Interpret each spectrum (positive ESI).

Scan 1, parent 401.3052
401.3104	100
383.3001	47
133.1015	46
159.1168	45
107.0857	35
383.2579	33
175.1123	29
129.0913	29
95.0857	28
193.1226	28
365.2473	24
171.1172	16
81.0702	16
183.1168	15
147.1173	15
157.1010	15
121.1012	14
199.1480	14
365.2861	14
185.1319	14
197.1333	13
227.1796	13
By mass alone: 171.1172 C13H15+, 159.1168 C12H15+, 157.1010 C12H13+, 147.1173 C11H15+, 133.1015 C10H13+, 129.0913 C7H13O2+, 121.1012 C9H13+, 107.0857 C8H11+, 95.0857 C7H11+, 81.0702 C6H9+. RT = 3.8 min

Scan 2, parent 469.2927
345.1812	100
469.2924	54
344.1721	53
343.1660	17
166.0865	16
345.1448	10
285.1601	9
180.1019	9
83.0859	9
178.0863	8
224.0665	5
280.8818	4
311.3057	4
Composition C27H42NaO5+; not identified further. Another ion of the same compound would help confirm this. Some main peaks are unassigned, so the spectrum may be mixed. RT = 3.8 min

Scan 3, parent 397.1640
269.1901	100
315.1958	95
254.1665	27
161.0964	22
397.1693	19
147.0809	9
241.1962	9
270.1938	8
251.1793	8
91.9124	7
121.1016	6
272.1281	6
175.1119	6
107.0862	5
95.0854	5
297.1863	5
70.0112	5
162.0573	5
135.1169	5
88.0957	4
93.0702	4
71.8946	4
Ion formula probably C23H25O6+. This scan alone may not settle the call. RT = 3.9 min

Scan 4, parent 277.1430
231.1745	100
259.1324	47	C16H19O3+ (H2O lost)
135.0810	40	C9H11O+ (C7H10O3 lost)
277.1442	39	C16H21O4+ (precursor)
213.1651	32
231.1386	28	C15H19O2+ (CH2O2 lost)
123.0809	16	C8H11O+ (C8H10O3 lost)
81.0703	14	C6H9+ (C10H12O4 lost)
107.0857	14	C8H11+ (C8H10O4 lost)
95.0859	13	C7H11+ (C9H10O4 lost)
105.0706	12	C8H9+ (C8H12O4 lost)
149.0970	12	C10H13O+ (C6H8O3 lost)
157.1021	12	C12H13+ (C4H8O4 lost)
179.0712	11	C10H11O3+ (C6H10O lost)
99.0446	11	C5H7O2+ (C11H14O2 lost)
161.0967	11	C11H13O+ (C5H8O3 lost)
121.1015	11	C9H13+ (C7H8O4 lost)
232.1789	10
93.0704	9	C7H9+ (C9H12O4 lost)
135.1169	9	C10H15+ (C6H6O4 lost)
203.1080	9
217.1226	8	C14H17O2+ (C2H4O2 lost)
Composition C16H21O4+; not identified further. RT = 3.9 min.
Candidates, with the chance of each: CC(=CCC1=C(C)C(=O)C(C)=C(C)C1=O)CCC(=O)O as [M+H]+ 0.10; Cc1c(C)c(O)c(C=CC2(C)CCC(=O)O2)c(C)c1O as [M+H]+ 0.05; Tocopheronic acid, CC1=C(C)C(=O)C(CCC(C)(O)CCC(=O)O)=C(C)C1=O as [M+H-H2O]+ 0.04; other 0.81

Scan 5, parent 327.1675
327.1685	100	C17H24N2NaO3+ (precursor)
202.0840	49	C10H13NNaO2+ (C7H11NO lost)
253.1954	8
173.1323	3	C13H17+ (C4H7N2NaO3 lost)
131.0856	2	C10H11+ (C7H13N2NaO3 lost)
309.2197	2
107.0855	2	C8H11+
201.1271	2
159.1168	2
325.0540	2
121.1014	2
91.9125	2
176.1165	2
95.0859	2
146.0576	1
Ion formula probably C17H24N2NaO3+. RT = 3.9 min

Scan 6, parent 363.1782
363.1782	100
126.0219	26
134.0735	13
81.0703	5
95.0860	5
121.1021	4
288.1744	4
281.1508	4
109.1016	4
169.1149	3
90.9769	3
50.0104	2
By mass alone: 109.1016 C8H13+, 95.0860 C7H11+, 81.0703 C6H9+. RT = 3.9 min

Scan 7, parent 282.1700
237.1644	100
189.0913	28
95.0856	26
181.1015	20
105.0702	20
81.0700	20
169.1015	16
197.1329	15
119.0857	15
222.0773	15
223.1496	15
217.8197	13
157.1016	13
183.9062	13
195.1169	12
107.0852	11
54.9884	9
Ion formula probably C15H24NO4+. RT = 4.0 min

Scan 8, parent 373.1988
373.1988	100	C20H30NaO5+ (precursor)
355.2636	25
277.1440	15	C16H21O4+ (C4H9NaO lost)
213.1639	8	C16H21+ (C4H9NaO5 lost)
145.1012	7	C11H13+
337.2522	6
159.1169	6	C12H15+
81.0702	6	C6H9+
119.0854	6	C9H11+
199.1484	5	C15H19+ (C5H11NaO5 lost)
107.0855	5	C8H11+
161.1326	5	C12H17+
95.0858	4	C7H11+
93.0700	3	C7H9+
147.1169	3	C11H15+
354.2512	3
254.2020	3
101.0599	3	C5H9O2+
187.0969	3	C9H15O4+ (C11H15NaO lost)
356.2675	3
185.1331	3	C14H17+ (C6H13NaO5 lost)
131.0860	2	C10H11+
C20H30NaO5+; most likely C20H30O5 as [M+Na]+. No structure assigned. RT = 4.0 min

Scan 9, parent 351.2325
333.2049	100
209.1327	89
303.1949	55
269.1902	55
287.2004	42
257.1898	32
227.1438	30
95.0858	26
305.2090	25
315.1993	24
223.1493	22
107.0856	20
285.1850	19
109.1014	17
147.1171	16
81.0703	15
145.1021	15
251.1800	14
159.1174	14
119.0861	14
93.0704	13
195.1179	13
Likely calcium adduct ion: CaC18H35N2O2+. RT = 4.0 min

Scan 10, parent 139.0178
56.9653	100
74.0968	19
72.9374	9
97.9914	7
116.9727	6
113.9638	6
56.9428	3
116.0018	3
Likely inorganic or metal-containing ion. RT = 4.1 min

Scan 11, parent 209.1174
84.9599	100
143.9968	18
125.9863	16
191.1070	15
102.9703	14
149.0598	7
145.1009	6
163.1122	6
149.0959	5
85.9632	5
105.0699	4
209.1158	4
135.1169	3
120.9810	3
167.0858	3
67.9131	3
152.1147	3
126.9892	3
Composition C12H17O3+; not identified further. This scan alone may not settle the call. Some main peaks are unassigned, so the spectrum may be mixed. RT = 4.1 min

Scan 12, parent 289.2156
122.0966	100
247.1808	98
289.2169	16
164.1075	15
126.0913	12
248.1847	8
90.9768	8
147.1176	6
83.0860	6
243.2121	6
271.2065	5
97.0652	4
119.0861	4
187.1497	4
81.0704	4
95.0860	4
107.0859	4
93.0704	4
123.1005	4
Composition C19H29O2+; not identified further. This scan alone may not settle the call. Some main peaks are unassigned, so the spectrum may be mixed. RT = 4.1 min

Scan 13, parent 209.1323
209.1329	100	C16H17+ (precursor)
167.0858	53	C13H11+ (C3H6 lost)
84.9599	22
181.1014	17	C14H13+ (C2H4 lost)
194.1090	11	C15H14+•
180.0937	11	C14H12+•
179.0855	8	C14H11+ (C2H6 lost)
149.0961	7
143.9968	6
165.0702	6	C13H9+ (C3H8 lost)
131.0857	5	C10H11+ (C6H6 lost)
163.1121	5
191.1071	4
102.9704	4
145.1014	4	C11H13+ (C5H4 lost)
153.0699	4	C12H9+ (C4H8 lost)
56.9653	4
168.0896	4
149.0601	3
125.9863	3
182.1049	2
Ion formula probably C16H17+. RT = 4.1 min

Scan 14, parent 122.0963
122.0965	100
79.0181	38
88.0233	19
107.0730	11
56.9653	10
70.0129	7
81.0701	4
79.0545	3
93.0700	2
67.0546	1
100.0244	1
C8H12N+; most likely C8H11N as [M+H]+. No structure assigned. RT = 4.1 min

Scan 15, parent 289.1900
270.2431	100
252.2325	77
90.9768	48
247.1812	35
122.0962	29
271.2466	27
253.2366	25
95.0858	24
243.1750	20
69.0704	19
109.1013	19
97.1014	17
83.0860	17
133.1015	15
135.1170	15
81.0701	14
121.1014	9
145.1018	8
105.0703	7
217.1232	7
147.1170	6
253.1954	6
Composition C17H25N2O2+; not identified further. This scan alone may not settle the call. RT = 4.1 min

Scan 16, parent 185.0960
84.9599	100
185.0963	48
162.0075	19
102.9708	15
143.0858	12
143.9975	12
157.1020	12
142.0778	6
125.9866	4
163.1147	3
Ion formula probably C13H13O+. May be an in-source fragment. Some main peaks are unassigned, so the spectrum may be mixed. RT = 4.1 min

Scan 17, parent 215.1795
215.1797	100	C16H23+ (precursor)
159.1171	22	C12H15+ (C4H8 lost)
134.0725	13
74.0969	12
105.0704	9	C8H9+ (C8H14 lost)
135.1164	7	C10H15+ (C6H8 lost)
133.1013	7	C10H13+ (C6H10 lost)
173.0973	6
84.9601	6
145.1015	6	C11H13+ (C5H10 lost)
119.9643	6
121.1009	5	C9H13+ (C7H10 lost)
92.9138	5
112.0480	5
Ion formula probably C16H23+. RT = 4.1 min

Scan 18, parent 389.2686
353.2483	100	C24H33O2+ (2 H2O lost)
371.2585	77	C24H35O3+ (H2O lost)
335.2377	42	C24H31O+ (3 H2O lost)
389.2697	35	C24H37O4+ (precursor)
145.1014	32	C11H13+
95.0857	31	C7H11+
197.1322	28	C15H17+ (C9H20O4 lost)
157.1013	16	C12H13+
159.1174	16	C12H15+
243.1381	15	C16H19O2+ (C8H18O2 lost)
354.2508	15
81.0702	15	C6H9+
121.1015	14	C9H13+
307.2429	14	C23H31+ (CH6O4 lost)
211.1499	12
161.1326	12	C12H17+
317.2255	11	C24H29+ (H8O4 lost)
107.0855	11	C8H11+
185.1329	11	C14H17+
169.1015	10	C13H13+
109.1015	10	C8H13+
325.2533	9	C23H33O+ (CH2O2 + H2O lost)
Likely CC(CCC(=O)O)C1CCC2C3C(O)C(O)C4CC(O)CCC4(C)C3CC(O)C12C or a close isomer (C24H40O6, [M+H-2H2O]+). RT = 4.1 min.
Candidates, with the chance of each: 3beta,7alpha,12alpha-Trihydroxychol-5-en-24-oic Acid, CC(CCC(=O)O)C1CCC2C3C(O)C=C4CC(O)CCC4(C)C3CC(O)C12C as [M+H-H2O]+ 0.11; CC(CCC(=O)O)C1CCC2C3C(O)C(O)C4CC(O)CCC4(C)C3CC(O)C12C as [M+H-2H2O]+ 0.05; CC(CCC(=O)O)C1CCC2C3C(=O)C(O)C4CC(O)CCC4(C)C3CCC12C as [M+H-H2O]+ 0.04; other 0.80

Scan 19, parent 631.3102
329.1471	100
202.0844	53	C10H13NNaO2+
204.0639	23	C9H11NNaO3+
325.1516	23
328.1324	11
206.0784	11	C9H13NNaO3+
132.0421	8	C6H7NNaO+
550.9375	7
330.1525	7
205.0714	6
58.0709	5
244.8662	5
Ion formula probably C33H44N4NaO7+. RT = 4.2 min.
Candidates for C33H44N4O7 [M+Na]+, with the chance of each: CCC1=C(C)C(Cc2[nH]c(Cc3[nH]c(CC4NC(=O)C(C)=C4CCO)c(C)c3CCC(=O)O)c(CCC(=O)O)c2C)NC1=O 0.25; other 0.75

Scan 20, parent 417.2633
375.2511	100
381.2430	52	C25H33O3+ (2 H2O lost)
399.2519	46	C25H35O4+ (H2O lost)
376.2552	40
107.0855	31	C8H11+
417.2659	31	C25H37O5+ (precursor)
363.2310	23	C25H31O2+ (3 H2O lost)
135.0805	21	C9H11O+
121.1013	18	C9H13+
151.0759	17	C9H11O2+
81.0702	16	C6H9+
105.0699	15	C8H9+
353.2498	15
109.1015	15	C8H13+
147.1174	14	C11H15+
241.1227	14	C16H17O2+ (C9H20O3 lost)
171.1172	13	C13H15+
95.0857	13	C7H11+
159.1170	12	C12H15+
185.1321	12	C14H17+
93.0701	12	C7H9+
123.0805	12	C8H11O+
Composition C25H37O5+; not identified further. RT = 4.2 min

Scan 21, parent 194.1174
194.1177	100	C11H16NO2+ (precursor)
135.0441	57	C8H7O2+ (C3H9N lost)
71.9522	26
58.0657	18	C3H8N+ (C8H8O2 lost)
130.9892	9
112.9786	9
111.9684	6
147.1168	5
136.0477	3
C11H16NO2+; most likely C11H16NO2 as [M]+. No structure assigned. RT = 4.2 min.
Candidates for C11H16NO2 [M]+, with the chance of each: (4-carboxyphenyl)methyl-trimethylazanium, C[N+](C)(C)Cc1ccc(C(=O)O)cc1 0.48; (3-carboxyphenyl)methyl-trimethylazanium, C[N+](C)(C)Cc1cccc(C(=O)O)c1 0.03; other 0.49

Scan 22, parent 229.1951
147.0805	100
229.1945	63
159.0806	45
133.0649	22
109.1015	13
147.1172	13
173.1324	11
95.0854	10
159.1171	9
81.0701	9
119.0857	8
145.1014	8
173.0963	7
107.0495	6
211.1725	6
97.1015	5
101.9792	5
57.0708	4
Ion formula probably C17H25+. RT = 4.2 min

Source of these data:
Species: Rattus norvegicus
Mass spectrometer: Q Exactive
Study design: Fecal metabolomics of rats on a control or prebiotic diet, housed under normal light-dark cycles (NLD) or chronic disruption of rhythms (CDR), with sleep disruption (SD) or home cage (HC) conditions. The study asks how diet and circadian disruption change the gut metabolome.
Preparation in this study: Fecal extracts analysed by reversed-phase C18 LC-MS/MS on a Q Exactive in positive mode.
Setting: chronic disruption of rhythms
Treatment: prebiotic diet
Material: feces
Data set: ONR Primary - Rat - fecal
Accession: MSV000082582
